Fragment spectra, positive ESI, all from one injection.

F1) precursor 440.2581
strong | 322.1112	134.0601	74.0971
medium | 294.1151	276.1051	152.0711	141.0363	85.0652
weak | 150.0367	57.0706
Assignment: Small ions: 152.0711 C8H10NO2+, 134.0601 C8H8NO+, 85.0652 C5H9O+, 74.0971 C4H12N+. Tentative formulas, best first: C22H38N3O4S+ (score 0.25, explains 57%). Retention time: 418 s.

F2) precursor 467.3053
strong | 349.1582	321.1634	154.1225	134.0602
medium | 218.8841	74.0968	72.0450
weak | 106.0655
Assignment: Small ions: 74.0968 C4H12N+, 72.0450 C3H6NO+. Tentative formulas, best first: C24H43N4O3S+ (score 0.09, explains 64%). Retention time: 422 s.

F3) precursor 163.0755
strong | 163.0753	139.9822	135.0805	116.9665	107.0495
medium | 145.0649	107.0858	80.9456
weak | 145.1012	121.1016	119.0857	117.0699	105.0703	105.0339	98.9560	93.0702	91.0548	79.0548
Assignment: Precursor loses H2O to 145.0649, CO to 135.0805. Ion formula C10H11O2+; adduct and structure open. This scan alone may not settle the call. Retention time: 412 s.

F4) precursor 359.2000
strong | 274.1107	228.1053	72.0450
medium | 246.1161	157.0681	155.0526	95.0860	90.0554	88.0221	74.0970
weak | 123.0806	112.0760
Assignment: Main product ions: 274.1107 C12H20NO4S+, 228.1053 C11H18NO2S+, 155.0526 C8H11OS+, 72.0450 C3H6NO+. Ion C17H31N2O4S+, likely [M+H]+ of C17H30N2O4S; structure open. Retention time: 417 s.

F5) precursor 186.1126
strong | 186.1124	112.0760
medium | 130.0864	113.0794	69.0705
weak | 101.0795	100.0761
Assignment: Ion C9H16NO3+, likely [M+H]+ of C9H15NO3; structure open. Retention time: 412 s.

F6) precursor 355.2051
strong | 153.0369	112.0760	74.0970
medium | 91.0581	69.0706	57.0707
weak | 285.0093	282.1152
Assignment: Small ions: 112.0760 C6H10NO+, 74.0970 C4H12N+. Tentative formulas, best first: C18H31N2O3S+ (score 0.85, explains 71%). The first would be C18H30N2O3S as [M+H]+. Retention time: 410 s.

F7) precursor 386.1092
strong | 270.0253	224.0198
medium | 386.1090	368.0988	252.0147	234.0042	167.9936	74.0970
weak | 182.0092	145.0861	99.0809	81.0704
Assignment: Tentative formulas, best first: C16H20NO10+ (score 0.69, explains 80%); C17H24NO5S2+ (score 0.11, explains 85%). The first would be C16H19NO10 as [M+H]+. Under C16H20NO10+: main product ions: 270.0253 C10H8NO8+, 252.0147 C10H6NO7+, 224.0198 C9H6NO6+, 74.0970 C4H12N+. Retention time: 417 s.

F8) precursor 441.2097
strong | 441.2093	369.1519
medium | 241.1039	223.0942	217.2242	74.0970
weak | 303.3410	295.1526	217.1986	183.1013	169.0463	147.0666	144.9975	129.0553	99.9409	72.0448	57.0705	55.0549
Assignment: Precursor loses C6H10O4 to 295.1526. Small ions: 147.0666 C7H7N4+, 129.0553 C6H9O3+, 74.0970 C4H12N+, 72.0448 C3H6NO+, 57.0705 C4H9+. Retention time: 423 s.

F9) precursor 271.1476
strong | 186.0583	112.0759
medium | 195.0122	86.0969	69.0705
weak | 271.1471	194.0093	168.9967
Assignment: Fragments: 186.0583 C8H12NO2S+, 112.0759 C6H10NO+, 86.0969 C5H12N+, 69.0705 C5H9+. Ion C13H23N2O2S+, likely [M+H]+ of C13H22N2O2S; structure open. Retention time: 414 s.
Chance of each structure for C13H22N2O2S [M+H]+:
  O=C(CSC(=O)N1CCCCC1)N1CCCCC1 (in silico) (10%)
  something else (90%)

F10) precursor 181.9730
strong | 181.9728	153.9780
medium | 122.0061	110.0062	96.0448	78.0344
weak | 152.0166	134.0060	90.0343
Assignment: Precursor loses CO to 153.9780. Ion C7H4NOS2+, likely [M+H]+ of C7H3NOS2; structure open. Retention time: 407 s.

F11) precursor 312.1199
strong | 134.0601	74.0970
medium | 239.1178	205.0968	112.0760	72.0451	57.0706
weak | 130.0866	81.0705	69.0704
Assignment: Small ions: 134.0601 C8H8NO+, 112.0760 C6H10NO+, 74.0970 C4H12N+, 72.0451 C3H6NO+. Retention time: 423 s.

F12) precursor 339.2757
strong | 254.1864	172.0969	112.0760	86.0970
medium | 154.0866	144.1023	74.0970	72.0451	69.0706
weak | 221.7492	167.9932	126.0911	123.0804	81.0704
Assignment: Small ions: 154.0866 C8H12NO2+, 144.1023 C7H14NO2+, 112.0760 C6H10NO+, 86.0970 C5H12N+, 74.0970 C4H12N+. Retention time: 410 s.

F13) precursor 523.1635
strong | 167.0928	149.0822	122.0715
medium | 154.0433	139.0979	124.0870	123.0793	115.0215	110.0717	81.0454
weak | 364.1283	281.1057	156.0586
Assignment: Small ions: 167.0928 C7H11N4O+, 149.0822 C7H9N4+, 124.0870 C6H10N3+, 122.0715 C6H8N3+, 110.0717 C5H8N3+. Retention time: 423 s.

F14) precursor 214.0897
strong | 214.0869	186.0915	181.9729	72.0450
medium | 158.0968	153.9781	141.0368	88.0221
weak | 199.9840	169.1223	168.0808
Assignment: Small ions: 72.0450 C3H6NO+. Retention time: 411 s.

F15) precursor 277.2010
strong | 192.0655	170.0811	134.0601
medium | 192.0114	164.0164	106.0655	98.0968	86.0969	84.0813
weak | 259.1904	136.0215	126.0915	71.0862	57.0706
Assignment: Ion formula C14H29O5+; adduct and structure open. Another ion of the same compound would help confirm this. Some main peaks are unassigned, so the spectrum may be mixed. Retention time: 414 s.

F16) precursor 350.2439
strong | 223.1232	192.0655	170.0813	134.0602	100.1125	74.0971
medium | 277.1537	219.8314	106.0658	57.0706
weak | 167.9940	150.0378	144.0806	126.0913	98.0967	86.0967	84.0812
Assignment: Small ions: 170.0813 C8H12NO3+, 106.0658 C7H8N+, 100.1125 C6H14N+, 74.0971 C4H12N+. Tentative formulas, best first: C19H32N3O3+ (score 0.79, explains 73%). The first would be C19H31N3O3 as [M+H]+. Retention time: 415 s.

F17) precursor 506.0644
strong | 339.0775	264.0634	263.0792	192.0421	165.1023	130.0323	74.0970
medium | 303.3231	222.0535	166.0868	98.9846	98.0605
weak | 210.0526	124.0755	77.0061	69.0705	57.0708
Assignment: Small ions: 166.0868 C9H12NO2+, 165.1023 C9H13N2O+, 98.0605 C5H8NO+, 74.0970 C4H12N+. Retention time: 410 s.

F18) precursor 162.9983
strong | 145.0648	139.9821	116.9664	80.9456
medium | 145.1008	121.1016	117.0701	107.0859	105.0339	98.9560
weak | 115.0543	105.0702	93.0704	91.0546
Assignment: Reads as inorganic or metal-containing ion. Retention time: 408 s.

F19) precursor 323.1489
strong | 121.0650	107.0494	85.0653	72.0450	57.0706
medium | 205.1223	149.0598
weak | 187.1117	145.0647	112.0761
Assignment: Ion C17H23O6+, likely [M+H]+ of C17H22O6; structure open. Retention time: 422 s.

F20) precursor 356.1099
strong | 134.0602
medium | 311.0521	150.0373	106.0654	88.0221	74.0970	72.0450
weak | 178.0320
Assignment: Tentative formulas, best first: C15H22N3O3S2+ (score 0.67, explains 94%). The first would be C15H21N3O3S2 as [M+H]+. Under C15H22N3O3S2+: main product ions: 134.0602 C8H8NO+, 88.0221 C3H6NS+, 72.0450 C3H6NO+. Retention time: 416 s.

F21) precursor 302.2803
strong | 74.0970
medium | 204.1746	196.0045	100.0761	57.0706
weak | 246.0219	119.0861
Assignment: Small ions: 100.0761 C5H10NO+, 74.0970 C4H12N+. Tentative formulas, best first: C16H36N3O2+ (score 0.26, explains 41%). Retention time: 409 s.

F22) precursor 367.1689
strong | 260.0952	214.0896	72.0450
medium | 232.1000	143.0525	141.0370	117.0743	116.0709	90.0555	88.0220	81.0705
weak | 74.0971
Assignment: Small ions: 116.0709 C5H10NO2+, 90.0555 C3H8NO2+, 81.0705 C6H9+, 72.0450 C3H6NO+. Tentative formulas, best first: C18H27N2O4S+ (score 0.81, explains 93%). The first would be C18H26N2O4S as [M+H]+. Retention time: 408 s.

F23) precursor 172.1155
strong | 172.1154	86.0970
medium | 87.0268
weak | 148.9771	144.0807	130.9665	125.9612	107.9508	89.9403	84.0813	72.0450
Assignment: Ion formula probably C9H18NS+. Retention time: 424 s.

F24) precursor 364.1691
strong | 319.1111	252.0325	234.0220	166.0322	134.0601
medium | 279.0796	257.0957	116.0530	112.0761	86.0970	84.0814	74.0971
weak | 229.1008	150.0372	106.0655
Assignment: Precursor loses C2H7N to 319.1111. Small ions: 134.0601 C8H8NO+, 112.0761 C6H10NO+, 86.0970 C5H12N+, 84.0814 C5H10N+, 74.0971 C4H12N+. Retention time: 410 s.

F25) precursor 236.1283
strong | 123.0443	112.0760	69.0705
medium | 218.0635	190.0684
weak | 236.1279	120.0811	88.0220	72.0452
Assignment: Main product ions: 123.0443 C7H7O2+, 112.0760 C6H10NO+. Ion C13H18NO3+, likely [M+H]+ of C13H17NO3; structure open. Retention time: 416 s.

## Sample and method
Mass spectrometer: Q Exactive HF
Preparation in this study: Culture supernatant extracted by solid phase extraction (PPL); untargeted LC-MS/MS on Q Exactive HF.
This injection: extract: solid phase extraction (PPL); material: culture supernatant
Data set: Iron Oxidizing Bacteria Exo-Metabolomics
